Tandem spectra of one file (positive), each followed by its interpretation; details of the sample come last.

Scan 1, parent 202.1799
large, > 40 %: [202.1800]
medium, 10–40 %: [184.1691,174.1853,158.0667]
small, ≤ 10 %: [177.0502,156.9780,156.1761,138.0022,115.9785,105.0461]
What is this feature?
C11H24NO2+; most likely C11H23NO2 as [M+H]+. No structure assigned. RT 262 s.

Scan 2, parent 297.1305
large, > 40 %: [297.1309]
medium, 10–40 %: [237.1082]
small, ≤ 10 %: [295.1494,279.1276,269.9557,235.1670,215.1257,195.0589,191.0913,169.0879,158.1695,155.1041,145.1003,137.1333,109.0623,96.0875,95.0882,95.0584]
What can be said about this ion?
Best ion formula, uncertain: C13H22NaO6+. RT 258 s.
Fragment ions: 297.1309 precursor; 237.1082 C11H18NaO4+; 215.1257 C9H20NaO4+; 191.0913 C8H15O5+; 155.1041 C7H16NaO2+; 145.1003 C11H13+; 137.1333 C10H17+; 109.0623 C5H10NaO+
Chance of each structure for C13H22O6 [M+Na]+: 0.16 4,7-diacetyloxyheptyl acetate, CC(=O)OCCCC(CCCOC(C)=O)OC(C)=O; 0.84 none of these

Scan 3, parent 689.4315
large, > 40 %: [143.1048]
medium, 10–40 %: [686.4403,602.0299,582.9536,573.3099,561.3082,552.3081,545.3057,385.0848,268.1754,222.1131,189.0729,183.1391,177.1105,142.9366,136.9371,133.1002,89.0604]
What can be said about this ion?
Best ion formula, uncertain: C32H65O15+. Another ion of the same compound would help confirm this. Much of the strong signal is not assigned to this ion. RT 267 s.

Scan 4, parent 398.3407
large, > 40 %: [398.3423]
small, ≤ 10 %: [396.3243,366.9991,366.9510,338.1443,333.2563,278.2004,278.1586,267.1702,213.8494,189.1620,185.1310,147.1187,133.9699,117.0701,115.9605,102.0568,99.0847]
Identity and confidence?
Best ion formula, uncertain: C27H44NO+. RT 275 s.

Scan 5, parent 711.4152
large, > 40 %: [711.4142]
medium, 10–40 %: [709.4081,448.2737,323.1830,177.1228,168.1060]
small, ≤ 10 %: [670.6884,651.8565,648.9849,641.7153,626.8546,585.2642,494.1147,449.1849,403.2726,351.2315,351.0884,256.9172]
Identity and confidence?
Best ion formula, uncertain: C32H64NaO15+. Another ion of the same compound would help confirm this. RT 268 s.

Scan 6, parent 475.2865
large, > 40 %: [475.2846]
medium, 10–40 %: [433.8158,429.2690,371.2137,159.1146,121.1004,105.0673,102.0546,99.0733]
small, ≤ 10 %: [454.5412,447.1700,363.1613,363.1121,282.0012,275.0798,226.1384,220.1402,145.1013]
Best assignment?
Best ion formula, uncertain: C28H43O4S+. A better scan would help confirm this. RT 279 s.

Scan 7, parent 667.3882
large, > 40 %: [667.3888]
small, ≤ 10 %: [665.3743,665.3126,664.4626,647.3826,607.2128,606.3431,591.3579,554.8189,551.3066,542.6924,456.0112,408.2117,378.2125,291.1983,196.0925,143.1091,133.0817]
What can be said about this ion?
Best ion formula, uncertain: C30H60NaO14+. Another ion of the same compound would help confirm this. RT 265 s.

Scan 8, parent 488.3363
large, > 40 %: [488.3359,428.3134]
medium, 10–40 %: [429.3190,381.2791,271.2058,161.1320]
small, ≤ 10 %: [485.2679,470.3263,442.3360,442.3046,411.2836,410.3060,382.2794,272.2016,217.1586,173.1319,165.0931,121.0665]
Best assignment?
C29H46NO5+; most likely C29H45NO5 as [M+H]+. No structure assigned. RT 269 s.
Fragment ions: 488.3359 precursor; 470.3263 C29H44NO4+; 428.3134 C27H42NO3+; 410.3060 C27H40NO2+; 381.2791 C26H37O2+; 272.2016 C18H26NO+; 271.2058 C19H27O+; 217.1586 C15H21O+; 173.1319 C13H17+; 161.1320 C12H17+

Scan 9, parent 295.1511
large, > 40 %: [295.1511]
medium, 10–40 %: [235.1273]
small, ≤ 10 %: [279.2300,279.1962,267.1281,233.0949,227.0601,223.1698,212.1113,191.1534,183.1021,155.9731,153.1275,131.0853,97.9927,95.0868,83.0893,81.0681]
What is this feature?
Best ion formula, uncertain: C14H24NaO5+. RT 262 s.

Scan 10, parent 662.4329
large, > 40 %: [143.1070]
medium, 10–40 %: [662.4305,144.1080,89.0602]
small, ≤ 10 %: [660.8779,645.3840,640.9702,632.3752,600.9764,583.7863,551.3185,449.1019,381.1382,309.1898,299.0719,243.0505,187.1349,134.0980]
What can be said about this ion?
Best ion formula, uncertain: C30H64NO14+. A better scan would help confirm this. RT 265 s.
Fragment ions: 662.4305 precursor; 309.1898 C14H29O7+; 243.0505 C10H11O7+; 143.1070 C8H15O2+; 89.0602 C4H9O2+

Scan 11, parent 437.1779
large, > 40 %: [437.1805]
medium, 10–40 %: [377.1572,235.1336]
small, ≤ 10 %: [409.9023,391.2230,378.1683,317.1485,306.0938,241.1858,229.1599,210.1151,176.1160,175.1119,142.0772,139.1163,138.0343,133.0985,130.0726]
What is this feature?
Best ion formula, uncertain: C20H30NaO9+. RT 256 s.
Fragment ions: 437.1805 precursor; 377.1572 C18H26NaO7+; 235.1336 C14H19O3+; 229.1599 C16H21O+; 175.1119 C12H15O+

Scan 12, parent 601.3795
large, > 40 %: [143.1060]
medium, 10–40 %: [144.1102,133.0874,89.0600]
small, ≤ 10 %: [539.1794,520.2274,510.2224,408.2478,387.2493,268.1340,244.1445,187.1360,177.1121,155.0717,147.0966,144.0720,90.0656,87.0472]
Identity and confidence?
Best ion formula, uncertain: C28H57O13+. RT 264 s.
Fragment ions: 177.1121 C8H17O4+; 143.1060 C8H15O2+; 89.0600 C4H9O2+

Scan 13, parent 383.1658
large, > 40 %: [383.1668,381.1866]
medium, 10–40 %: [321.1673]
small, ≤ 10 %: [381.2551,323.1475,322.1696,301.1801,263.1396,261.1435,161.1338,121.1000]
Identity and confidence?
Best ion formula, uncertain: C17H28NaO8+. A better scan would help confirm this. RT 279 s.

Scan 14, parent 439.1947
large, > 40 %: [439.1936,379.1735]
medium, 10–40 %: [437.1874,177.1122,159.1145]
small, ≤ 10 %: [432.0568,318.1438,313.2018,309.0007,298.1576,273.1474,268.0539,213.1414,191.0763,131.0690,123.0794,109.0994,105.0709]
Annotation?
Best ion formula, uncertain: C20H32NaO9+. A better scan would help confirm this. RT 260 s.
Fragment ions: 439.1936 precursor; 379.1735 C18H28NaO7+; 313.2018 C17H29O5+; 298.1576 C19H22O3+•; 268.0539 C10H13NaO7+•; 177.1122 C8H17O4+; 131.0690 C6H11O3+; 123.0794 C8H11O+; 105.0709 C8H9+

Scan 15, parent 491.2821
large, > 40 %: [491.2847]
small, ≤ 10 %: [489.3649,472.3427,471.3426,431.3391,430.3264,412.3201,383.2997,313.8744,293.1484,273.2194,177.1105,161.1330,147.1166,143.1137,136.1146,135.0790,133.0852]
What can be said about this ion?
Fragments with one fitting formula: 161.1330 C12H17+, 147.1166 C11H15+. RT 257 s.

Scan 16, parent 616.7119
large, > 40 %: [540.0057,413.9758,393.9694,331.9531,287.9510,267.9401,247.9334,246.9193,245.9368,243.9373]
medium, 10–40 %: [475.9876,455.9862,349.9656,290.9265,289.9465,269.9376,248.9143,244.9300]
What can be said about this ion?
Likely inorganic or metal-containing ion. A better scan would help confirm this. RT 275 s.

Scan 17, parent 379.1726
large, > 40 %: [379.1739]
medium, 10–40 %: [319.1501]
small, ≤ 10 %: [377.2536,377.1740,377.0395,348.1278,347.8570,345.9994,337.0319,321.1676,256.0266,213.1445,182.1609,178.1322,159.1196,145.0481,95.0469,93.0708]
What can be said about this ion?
Best ion formula, uncertain: C18H28NaO7+. RT 272 s.

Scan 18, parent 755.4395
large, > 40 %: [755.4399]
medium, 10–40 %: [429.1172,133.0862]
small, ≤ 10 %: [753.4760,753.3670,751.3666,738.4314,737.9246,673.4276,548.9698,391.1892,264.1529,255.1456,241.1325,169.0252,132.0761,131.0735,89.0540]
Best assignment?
Best ion formula, uncertain: C34H68NaO16+. Another ion of the same compound would help confirm this. RT 268 s.

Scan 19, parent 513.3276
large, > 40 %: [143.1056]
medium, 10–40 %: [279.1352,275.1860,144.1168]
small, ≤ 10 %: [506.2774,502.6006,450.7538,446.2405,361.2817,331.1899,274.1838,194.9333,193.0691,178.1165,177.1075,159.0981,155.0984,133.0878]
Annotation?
Best ion formula, uncertain: C24H49O11+. A better scan would help confirm this. RT 259 s.
Fragment ions: 275.1860 C14H27O5+; 193.0691 C7H13O6+; 143.1056 C8H15O2+

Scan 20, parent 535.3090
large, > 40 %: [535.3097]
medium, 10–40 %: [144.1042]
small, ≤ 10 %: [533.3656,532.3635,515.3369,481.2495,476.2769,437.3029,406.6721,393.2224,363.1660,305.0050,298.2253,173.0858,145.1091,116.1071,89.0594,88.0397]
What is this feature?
Best ion formula, uncertain: C24H48NaO11+. Another ion of the same compound would help confirm this. RT 259 s.

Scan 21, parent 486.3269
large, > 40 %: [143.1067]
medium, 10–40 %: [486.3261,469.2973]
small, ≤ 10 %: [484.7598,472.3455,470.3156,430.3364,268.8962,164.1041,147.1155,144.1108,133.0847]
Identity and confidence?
[M+NH4]+ of C22H44O10; best candidate, uncertain: CCCCCC(=O)OCCOCCOCCOCCOCCOCCOCCOCCO. RT 256 s.
Fragment ions: 486.3261 precursor; 469.2973 C22H45O10+; 147.1155 C11H15+; 143.1067 C8H15O2+; 133.0847 C6H13O3+
Chance of each structure for C22H44O10 [M+NH4]+: 0.56 CCCCCC(=O)OCCOCCOCCOCCOCCOCCOCCOCCO; 0.44 none of these

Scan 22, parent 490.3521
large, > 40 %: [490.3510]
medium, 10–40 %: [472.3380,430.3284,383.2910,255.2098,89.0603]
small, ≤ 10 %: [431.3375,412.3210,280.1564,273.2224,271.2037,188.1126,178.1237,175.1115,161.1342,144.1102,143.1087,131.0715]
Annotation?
Best ion formula, uncertain: C29H48NO5+. RT 255 s.

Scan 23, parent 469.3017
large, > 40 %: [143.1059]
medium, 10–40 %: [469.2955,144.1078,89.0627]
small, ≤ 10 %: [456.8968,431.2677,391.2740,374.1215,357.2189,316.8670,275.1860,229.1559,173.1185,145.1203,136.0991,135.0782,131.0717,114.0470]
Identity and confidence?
Composition C22H45O10+; not identified further. A better scan would help confirm this. RT 256 s.
Fragment ions: 469.2955 precursor; 275.1860 C14H27O5+; 143.1059 C8H15O2+

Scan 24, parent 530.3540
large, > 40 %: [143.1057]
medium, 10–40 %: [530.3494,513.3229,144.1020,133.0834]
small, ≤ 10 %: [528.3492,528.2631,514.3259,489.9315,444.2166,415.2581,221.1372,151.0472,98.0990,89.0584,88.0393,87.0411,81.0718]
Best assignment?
Composition C24H52NO11+; not identified further. A better scan would help confirm this. RT 259 s.
Fragment ions: 530.3494 precursor; 513.3229 C24H49O11+; 221.1372 C10H21O5+; 143.1057 C8H15O2+; 89.0584 C4H9O2+

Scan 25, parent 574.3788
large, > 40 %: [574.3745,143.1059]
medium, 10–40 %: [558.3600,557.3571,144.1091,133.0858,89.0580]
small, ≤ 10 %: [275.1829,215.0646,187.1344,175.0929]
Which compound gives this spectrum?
[M+NH4]+ of C26H52O12; best candidate, uncertain: CCCCCC(=O)OCCOCCOCCOCCOCCOCCOCCOCCOCCOCCO. Class: Fatty Acyls. RT 261 s.
Fragment ions: 574.3745 precursor; 557.3571 C26H53O12+; 143.1059 C8H15O2+; 133.0858 C6H13O3+
Chance of each structure for C26H52O12 [M+NH4]+: 0.66 CCCCCC(=O)OCCOCCOCCOCCOCCOCCOCCOCCOCCOCCO; 0.04 CCC(C)(C)C(=O)OCCOCCOCCOCCOCCOCCOCCOCCOCCOCCO; 0.30 none of these

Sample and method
Organism or sample type: Homo sapiens
MS platform: maXis
Study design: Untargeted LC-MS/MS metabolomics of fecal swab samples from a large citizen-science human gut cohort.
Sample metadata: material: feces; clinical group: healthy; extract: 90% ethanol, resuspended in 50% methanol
Study: AmericanGut3K dataset
Keywords: Fecal
